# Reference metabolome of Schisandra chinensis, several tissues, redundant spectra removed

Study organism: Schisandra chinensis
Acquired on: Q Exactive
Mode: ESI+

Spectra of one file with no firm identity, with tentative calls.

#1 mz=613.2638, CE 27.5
55.0551 (786, C4H7+), 81.0706 (96, C6H9+), 83.0498 (999, C5H7O+), 99.0444 (235, C5H7O2+), 207.1008 (254), 251.0340 (123), 265.0854 (131, C17H13O3+), 293.0807 (128, C18H13O4+), 294.0505 (130), 295.0963 (100, C18H15O4+), 297.0752 (356), 308.0673 (116), 311.0548 (131, C17H11O6+), 313.0699 (95), 322.0829 (111), 323.0913 (525, C19H15O5+), 324.0946 (100), 325.0685 (130), 326.0804 (192), 337.1066 (91, C20H17O5+), 353.1021 (236, C20H17O6+), 355.1173 (227, C20H19O6+), 357.0961 (148), 367.1177 (176, C21H19O6+), 379.1170 (169), 397.1265 (186), 531.3036 (116), 613.2632 (136, precursor)
Annotation: Ion formula probably C33H41O11+. (p = 0.56)

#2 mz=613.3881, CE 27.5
67.0550 (526, C5H7+), 79.0549 (440, C6H7+), 81.0706 (642, C6H9+), 83.0499 (282, C5H7O+), 91.0548 (523, C7H7+), 93.0705 (999, C7H9+), 95.0861 (745, C7H11+), 105.0703 (556, C8H9+), 107.0859 (468, C8H11+), 109.1015 (305, C8H13+), 111.0809 (380, C7H11O+), 119.0858 (548, C9H11+), 121.0649 (257, C8H9O+), 121.1015 (347, C9H13+), 123.0808 (439, C8H11O+), 131.0859 (284, C10H11+), 133.1013 (584, C10H13+), 135.1170 (319, C10H15+), 143.0855 (279, C11H11+), 145.1010 (394, C11H13+), 147.1166 (297, C11H15+), 155.0854 (274, C12H11+), 159.1169 (269, C12H15+), 167.0705 (500, C9H11O3+), 169.1011 (267, C13H13+), 389.2471 (332, C27H33O2+), 525.3745 (261, C37H49O2+ (C3H4O3 lost)), 595.3776 (732, C40H51O4+ (H2O lost))
Annotation: Ion formula probably C40H53O5+. (p = 0.77)

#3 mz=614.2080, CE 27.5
57.0343 (93, C3H5O+), 69.0342 (36), 71.0500 (556, C4H7O+), 73.0292 (32), 75.0447 (35), 83.0498 (48, C5H7O+), 85.0291 (669, C4H5O2+), 97.0289 (41, C5H5O2+), 107.0495 (241, C7H7O+), 111.0447 (40, C6H7O2+), 121.0291 (31), 127.0390 (53, C6H7O3+), 129.0548 (273, C6H9O3+), 147.0447 (85, C9H7O2+), 147.0655 (134, C6H11O4+), 149.0234 (316, C8H5O3+), 153.0183 (446, C7H5O4+), 195.0286 (81, C9H7O5+), 215.0705 (342, C13H11O3+), 243.0655 (299, C14H11O4+), 271.0602 (126, C15H11O5+), 289.0707 (999, C15H13O6+), 290.0740 (63)
Annotation: [M+NH4]+ of C27H32O15; probably CC1OC(OCC2OC(Oc3cc(O)cc4c3C(=O)C(O)(Cc3ccc(O)cc3)O4)C(O)C(O)C2O)C(O)C(O)C1O or a near isomer. (p = 0.71)

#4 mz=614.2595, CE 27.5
55.0551 (837, C4H7+), 83.0498 (999, C5H7O+), 264.0768 (86), 277.0865 (58, C18H13O3+), 279.1017 (87, C18H15O3+), 281.0814 (62, C17H13O4+), 291.0647 (60, C18H11O4+), 307.0967 (116, C19H15O4+), 309.0751 (61), 313.0706 (56, C17H13O6+), 315.0870 (106, C17H15O6+), 321.0750 (64), 322.0829 (71), 323.0912 (69, C19H15O5+), 328.0938 (57), 335.0915 (158, C20H15O5+), 336.0997 (58), 337.1061 (150), 339.0860 (79, C19H15O6+), 341.1017 (249, C19H17O6+), 351.0851 (55), 355.1175 (96, C20H19O6+), 365.0984 (80), 367.1181 (399, C21H19O6+), 369.1321 (235), 379.1183 (76, C22H19O6+), 397.1281 (628, C22H21O7+), 398.1322 (69)
Annotation: Ion formula probably C32H40NO11+. (p = 0.60)

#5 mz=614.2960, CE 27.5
55.0551 (267, C4H7+), 81.0705 (52, C6H9+), 83.0498 (266, C5H7O+), 93.0704 (36), 165.0702 (38), 182.0729 (56), 197.0967 (67, C14H13O+), 203.1072 (55, C13H15O2+), 210.0673 (98), 225.0912 (231, C15H13O2+), 238.0632 (59), 253.0860 (249, C16H13O3+), 266.0576 (37), 268.0725 (44), 281.0806 (475, C17H13O4+), 282.0843 (39), 283.0965 (65, C17H15O4+), 298.0832 (37), 311.0917 (260, C18H15O5+), 313.0740 (35), 313.1073 (109, C18H17O5+), 315.0863 (87, C17H15O6+), 321.1122 (42, C20H17O4+), 343.1177 (999, C19H19O6+), 344.1205 (77), 351.1218 (61), 383.1482 (183), 425.1565 (50)
Annotation: Ion formula probably C33H44NO10+. (p = 0.58)

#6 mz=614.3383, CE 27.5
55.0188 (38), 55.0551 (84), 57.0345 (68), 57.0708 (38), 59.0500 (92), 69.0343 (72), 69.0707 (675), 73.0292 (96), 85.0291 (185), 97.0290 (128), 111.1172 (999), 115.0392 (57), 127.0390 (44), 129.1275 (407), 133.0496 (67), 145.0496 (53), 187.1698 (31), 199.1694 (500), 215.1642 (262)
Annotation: Fragments with one fitting formula: 145.0496 C6H9O4+, 133.0496 C5H9O4+, 129.1275 C8H17O+, 115.0392 C5H7O3+, 111.1172 C8H15+, 97.0290 C5H5O2+, 85.0291 C4H5O2+.

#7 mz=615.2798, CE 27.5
55.0551 (567, C4H7+), 81.0705 (361, C6H9+), 83.0498 (598, C5H7O+), 91.0547 (106, C7H7+), 95.0861 (207, C7H11+), 105.0701 (96, C8H9+), 109.0652 (184, C7H9O+), 123.0805 (141, C8H11O+), 137.0598 (445, C8H9O2+), 145.0648 (122, C10H9O+), 147.0805 (114, C10H11O+), 155.0856 (105, C12H11+), 173.0961 (100, C12H13O+), 179.0855 (93, C14H11+), 235.1118 (158, C17H15O+), 237.1268 (94, C17H17O+), 261.1289 (97), 275.1426 (119, C20H19O+), 391.1924 (101), 393.1685 (123), 401.1758 (166), 409.2019 (111, C25H29O5+), 419.1853 (514, C26H27O5+ (C7H16O6 lost)), 437.1959 (999, C26H29O6+ (C7H14O5 lost)), 438.2014 (123), 455.2059 (218, C26H31O7+ (C7H12O4 lost)), 461.1957 (130), 479.2066 (215, C28H31O7+ (C5H12O4 lost))
Annotation: C33H43O11+; most likely C33H42O11 as [M+H]+. No structure assigned. (p = 0.78).
Possible structures for C33H42O11 [M+H]+ (probability): CC=C(C)C(=O)OC1CC2C(C)(C)OC3CC(=O)OC32CC2(O)CC(O)C34OC5(C=C(C)C(=O)O5)CC(C)C3CC3OC34C12, p=0.15; CC=C(C)C(=O)OC1CC2C(C)(C)OC3CC(=O)OC32CC2(O)CC(O)C34OC(C5C=C(C)C(=O)O5)C(C)C3CC3OC34C12, p=0.04; something else, p=0.81

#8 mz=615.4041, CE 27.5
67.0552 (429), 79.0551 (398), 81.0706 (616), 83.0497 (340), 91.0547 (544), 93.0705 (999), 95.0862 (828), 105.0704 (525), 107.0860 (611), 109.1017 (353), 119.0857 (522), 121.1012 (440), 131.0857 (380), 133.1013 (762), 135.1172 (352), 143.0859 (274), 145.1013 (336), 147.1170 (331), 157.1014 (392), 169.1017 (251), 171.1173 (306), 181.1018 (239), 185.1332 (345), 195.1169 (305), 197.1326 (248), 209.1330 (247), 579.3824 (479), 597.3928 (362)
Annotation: Candidate ion formulas, none certain: C32H59N2O7S+ 0.83. The first would be C32H58N2O7S as [M+H]+. If C32H59N2O7S+: fragment formulas: 597.3928 C32H57N2O6S+, 579.3824 C32H55N2O5S+, 197.1326 C15H17+, 185.1332 C14H17+, 171.1173 C13H15+, 169.1017 C13H13+, 157.1014 C12H13+, 147.1170 C11H15+, 145.1013 C11H13+, 143.0859 C11H11+, 135.1172 C10H15+, 133.1013 C10H13+, 131.0857 C10H11+, 121.1012 C9H13+, 119.0857 C9H11+, 109.1017 C8H13+, 107.0860 C8H11+, 105.0704 C8H9+, 95.0862 C7H11+, 93.0705 C7H9+, 91.0547 C7H7+, 83.0497 C5H7O+, 81.0706 C6H9+, 79.0551 C6H7+, 67.0552 C5H7+.

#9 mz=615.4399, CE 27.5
67.0551 (256, C5H7+), 79.0549 (237, C6H7+), 81.0705 (334, C6H9+), 85.0654 (211, C5H9O+), 91.0548 (469, C7H7+), 93.0705 (592, C7H9+), 95.0861 (470, C7H11+), 105.0703 (563, C8H9+), 107.0859 (466, C8H11+), 119.0858 (709, C9H11+), 121.1015 (407, C9H13+), 123.0807 (468, C8H11O+), 131.0859 (357, C10H11+), 133.1012 (538, C10H13+), 135.1169 (238, C10H15+), 143.0860 (205, C11H11+), 145.1014 (404, C11H13+), 147.0804 (252, C10H11O+), 147.1167 (241, C11H15+), 151.0753 (541, C9H11O2+), 157.1015 (217, C12H13+), 159.1166 (266, C12H15+), 165.0908 (294, C10H13O2+), 183.1173 (207, C14H15+), 207.1380 (238, C13H19O2+), 221.1535 (999, C14H21O2+), 583.4121 (211), 615.4396 (925, precursor)
Annotation: Ion formula probably C41H59O4+. (p = 0.64)

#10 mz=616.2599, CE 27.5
65.0393 (38), 75.0447 (44, C3H7O2+), 85.0291 (63, C4H5O2+), 91.0548 (129, C7H7+), 93.0341 (111, C6H5O+), 93.0704 (62, C7H9+), 95.0498 (57, C6H7O+), 97.0654 (37), 103.0546 (93, C8H7+), 105.0703 (119, C8H9+), 106.0417 (276, C7H6O+•), 121.0651 (310, C8H9O+), 123.0445 (39), 125.0599 (87, C7H9O2+), 133.0650 (97, C9H9O+), 134.0363 (46), 137.0598 (86, C8H9O2+), 149.0598 (502, C9H9O2+), 153.0911 (142, C9H13O2+), 161.0598 (231, C10H9O2+), 163.0754 (49, C10H11O2+), 177.0548 (228, C10H9O3+), 181.0860 (229, C10H13O3+), 191.0337 (76, C10H7O4+), 191.0703 (219, C11H11O3+), 193.0860 (233, C11H13O3+), 209.0809 (999, C11H13O4+), 210.0841 (39)
Annotation: [M+NH4]+ of C28H38O14; a weak lead is COc1cc(C=CCO)cc(OC)c1OC(CO)C(O)c1cc(OC)c(OC2OC(CO)C(O)C(O)C2O)c(OC)c1 or something close to it. (p = 0.52)

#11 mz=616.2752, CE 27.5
55.0551 (890, C4H7+), 83.0498 (993, C5H7O+), 105.0340 (92, C7H5O+), 251.0699 (164, C16H11O3+), 263.0700 (117, C17H11O3+), 265.0859 (107, C17H13O3+), 279.0663 (142, C17H11O4+), 280.0730 (97), 281.0800 (138), 293.0804 (238, C18H13O4+), 294.0876 (196), 295.0964 (314, C18H15O4+), 311.0903 (164), 312.0989 (90), 315.0862 (157, C17H15O6+), 323.0924 (94, C19H15O5+), 325.1070 (148, C19H17O5+), 326.1147 (295, C19H18O5+•), 327.0861 (91, C18H15O6+), 327.1226 (376, C19H19O5+), 342.1097 (163, C19H18O6+•), 355.1175 (999, C20H19O6+), 356.1232 (90), 357.1332 (713, C20H21O6+), 367.1168 (99), 369.1333 (224, C21H21O6+), 395.1128 (119, C22H19O7+), 399.1422 (255)
Annotation: Ion formula probably C32H42NO11+. (p = 0.58)

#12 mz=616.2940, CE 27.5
91.0547 (181, C7H7+), 93.0704 (233, C7H9+), 95.0862 (236, C7H11+), 105.0703 (160, C8H9+), 117.0702 (158, C9H9+), 119.0859 (460, C9H11+), 129.0702 (159, C10H9+), 131.0856 (264, C10H11+), 133.1010 (261, C10H13+), 139.0755 (142, C8H11O2+), 141.0699 (139, C11H9+), 143.0858 (228, C11H11+), 145.1013 (508, C11H13+), 147.1167 (262, C11H15+), 155.0856 (291, C12H11+), 157.1012 (159, C12H13+), 169.1015 (340, C13H13+), 171.1167 (190, C13H15+), 173.0962 (398, C12H13O+), 187.1119 (786, C13H15O+), 215.1068 (558, C14H15O2+), 233.1154 (177), 239.1428 (212, C17H19O+), 257.1542 (134, C17H21O2+), 441.2431 (277, C30H33O3+ (C3H13NO5S lost)), 459.2530 (999, C30H35O4+ (C3H11NO4S lost)), 460.2587 (130), 580.2729 (416, C33H42NO6S+ (2 H2O lost))
Annotation: C33H46NO8S+; most likely C33H45NO8S as [M+H]+. No structure assigned. (p = 0.76)

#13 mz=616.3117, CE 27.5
55.0551 (886, C4H7+), 69.0344 (101, C4H5O+), 83.0498 (999, C5H7O+), 101.0601 (64, C5H9O2+), 109.0654 (55, C7H9O+), 139.0755 (83, C8H11O2+), 173.0957 (69, C12H13O+), 235.1114 (68, C17H15O+), 263.1066 (52, C18H15O2+), 265.1584 (73, C19H21O+), 275.1430 (74, C20H19O+), 293.1535 (124, C20H21O2+), 311.1647 (103, C20H23O3+), 323.1291 (53, C20H19O4+), 353.1743 (179, C22H25O4+), 371.1865 (76, C22H27O5+), 375.1955 (90, C25H27O3+), 393.2062 (99, C25H29O4+), 403.1906 (201), 421.2009 (684, C26H29O5+ (C7H17NO5 lost)), 422.2050 (70), 437.2324 (66, C27H33O5+ (C6H13NO5 lost)), 439.2115 (212, C26H31O6+ (C7H15NO4 lost)), 457.2222 (65, C26H33O7+ (C7H13NO3 lost)), 463.2112 (201), 481.2219 (367, C28H33O7+ (C5H13NO3 lost)), 499.2333 (153, C28H35O8+ (C5H11NO2 lost)), 581.2753 (73, C33H41O9+ (H2O + NH3 lost))
Annotation: C33H46NO10+; most likely C33H42O10 as [M+NH4]+. No structure assigned. (p = 0.83).
Possible structures for C33H42O10 [M+NH4]+ (probability): CC=C(C)C(=O)OC1CC(OC(C)=O)C2(C)COC3C(O)C(C)(C4=C(C)C(c5ccoc5)CC4=O)C(C(=O)CO)C1(C)C32, p=0.29; CC=C(C)C(=O)OC1CC(OC(C)=O)C2(C)COC3C2C1(C)C1CCC2(C)C(c4ccoc4)OC(=O)C4OC42C1(C)C3O, p=0.07; Polysperlignan i, CC=C(C)C(=O)Oc1c(OC)c(OC)cc2c1-c1c(cc(OC)c(OC)c1OC)C(O)C(C)C(C)C2OC(=O)C(C)=CC, p=0.03; something else, p=0.61

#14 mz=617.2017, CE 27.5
53.0395 (142, C4H5+), 55.0551 (637, C4H7+), 83.0498 (682, C5H7O+), 95.0497 (129, C6H7O+), 105.0340 (999, C7H5O+), 263.0696 (51), 269.0443 (57, C15H9O5+), 279.0650 (55, C17H11O4+), 291.0650 (42, C18H11O4+), 292.0720 (59), 293.0805 (53, C18H13O4+), 307.0964 (63, C19H15O4+), 310.0830 (43), 313.0699 (72), 319.0604 (44, C19H11O5+), 321.0756 (82, C19H13O5+), 333.0757 (41, C20H13O5+), 334.0830 (51), 335.0899 (73), 336.0973 (61), 337.1050 (44), 339.0866 (156, C19H15O6+), 353.1017 (68, C20H17O6+), 364.0938 (54), 365.1024 (173, C21H17O6+), 367.1173 (94, C21H19O6+), 377.1017 (77, C22H17O6+), 395.1119 (139, C22H19O7+)
Annotation: C34H33O11+; most likely C34H32O11 as [M+H]+. No structure assigned. (p = 0.74).
Possible structures for C34H32O11 [M+H]+ (probability): CC=C(C)C(=O)OC1c2cc3c(c4c2C2(CO4)C(=O)C(OC)=C(OC)C=C2C(OC(=O)c2ccccc2)C2(CO2)C1C)OCO3, p=0.19; something else, p=0.81

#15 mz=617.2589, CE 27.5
55.0551 (578, C4H7+), 81.0343 (33), 83.0498 (999, C5H7O+), 85.0290 (44, C4H5O2+), 97.0289 (36), 309.1119 (33), 341.1382 (376, C20H21O5+), 342.1424 (34), 355.1540 (81, C21H23O5+), 373.1644 (73, C21H25O6+)
Annotation: C32H41O12+; most likely C32H40O12 as [M+H]+. No structure assigned. (p = 0.74)

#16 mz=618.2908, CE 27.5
55.0552 (441, C4H7+), 67.0549 (172, C5H7+), 79.0548 (165, C6H7+), 81.0343 (159, C5H5O+), 83.0499 (852, C5H7O+), 93.0704 (208, C7H9+), 109.1011 (142, C8H13+), 119.0861 (147, C9H11+), 229.1428 (180), 252.0776 (214, C16H12O3+•), 265.0859 (172, C17H13O3+), 267.1017 (270, C17H15O3+), 267.1603 (181, C15H23O4+), 295.0964 (246, C18H15O4+), 310.0808 (158), 315.0867 (185, C17H15O6+), 325.1060 (610), 326.1146 (140, C19H18O5+•), 327.0849 (228), 328.0925 (197), 329.1018 (145, C18H17O6+), 341.1013 (200), 342.1096 (518, C19H18O6+•), 355.1168 (464), 357.1325 (999), 367.1180 (149, C21H19O6+), 381.1331 (828, C22H21O6+), 399.1458 (596, C22H23O7+)
Annotation: C32H44NO11+; most likely C32H40O11 as [M+NH4]+. No structure assigned. (p = 0.82).
Possible structures for C32H40O11 [M+NH4]+ (probability): CC=C(C)C(=O)OC1C2C3OC34C(CCC3(C)C(c5ccoc5)OC(=O)CC34O)C3(C)C(CC(=O)OC)C1(C)COC23O, p=0.20; CC=C(C)C(=O)OC1C2C3OC34C(CCC3(C)C(c5ccoc5)OC(=O)CC34O)C3(C)C(CC(=O)OC)C1(C)OCC23O, p=0.15; CC=C(C)C(=O)OC1C2C3OC34C3CC(=O)OC(c5ccoc5)C3(C)CCC4C3(C)C(CC(=O)OC)C1(C)C(O)OC23O, p=0.04; something else, p=0.61

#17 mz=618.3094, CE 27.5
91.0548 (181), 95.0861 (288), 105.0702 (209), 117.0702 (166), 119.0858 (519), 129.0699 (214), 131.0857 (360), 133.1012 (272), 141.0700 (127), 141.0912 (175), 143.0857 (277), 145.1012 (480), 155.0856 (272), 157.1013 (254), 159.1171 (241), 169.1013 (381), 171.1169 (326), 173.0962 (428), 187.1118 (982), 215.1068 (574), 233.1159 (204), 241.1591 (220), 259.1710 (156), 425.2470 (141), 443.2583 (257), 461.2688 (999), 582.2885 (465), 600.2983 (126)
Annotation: Losses from the precursor: 2 H2O to 582.2885. Candidate ion formulas, none certain: C33H48NO8S+ 0.81. If C33H48NO8S+: main product ions: 600.2983 C33H46NO7S+, 582.2885 C33H44NO6S+, 461.2688 C30H37O4+, 443.2583 C30H35O3+, 425.2470 C30H33O2+, 241.1591 C17H21O+, 215.1068 C14H15O2+, 187.1118 C13H15O+, 173.0962 C12H13O+, 171.1169 C13H15+, 169.1013 C13H13+, 159.1171 C12H15+, 157.1013 C12H13+, 155.0856 C12H11+, 145.1012 C11H13+, 143.0857 C11H11+, 141.0912 C8H13O2+, 141.0700 C11H9+, 133.1012 C10H13+, 131.0857 C10H11+, 129.0699 C10H9+, 119.0858 C9H11+, 117.0702 C9H9+, 105.0702 C8H9+, 95.0861 C7H11+, 91.0548 C7H7+.

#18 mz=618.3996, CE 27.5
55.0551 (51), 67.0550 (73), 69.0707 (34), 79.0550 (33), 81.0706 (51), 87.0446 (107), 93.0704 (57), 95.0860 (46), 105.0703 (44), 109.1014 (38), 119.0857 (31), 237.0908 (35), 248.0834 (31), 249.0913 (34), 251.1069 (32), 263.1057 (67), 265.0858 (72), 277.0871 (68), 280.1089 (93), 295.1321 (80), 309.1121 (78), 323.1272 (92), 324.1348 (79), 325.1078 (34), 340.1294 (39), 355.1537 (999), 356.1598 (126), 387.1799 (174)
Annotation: Fragments with one fitting formula: 93.0704 C7H9+, 87.0446 C4H7O2+.

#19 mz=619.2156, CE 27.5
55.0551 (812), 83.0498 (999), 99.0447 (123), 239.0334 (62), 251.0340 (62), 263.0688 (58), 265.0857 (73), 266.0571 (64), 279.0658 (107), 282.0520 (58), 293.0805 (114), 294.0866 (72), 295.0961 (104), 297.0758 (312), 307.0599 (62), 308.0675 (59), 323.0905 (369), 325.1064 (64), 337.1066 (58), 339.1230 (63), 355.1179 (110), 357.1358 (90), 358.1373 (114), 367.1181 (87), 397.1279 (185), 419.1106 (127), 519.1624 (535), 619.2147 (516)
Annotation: Fragments with one fitting formula: 99.0447 C5H7O2+, 83.0498 C5H7O+.
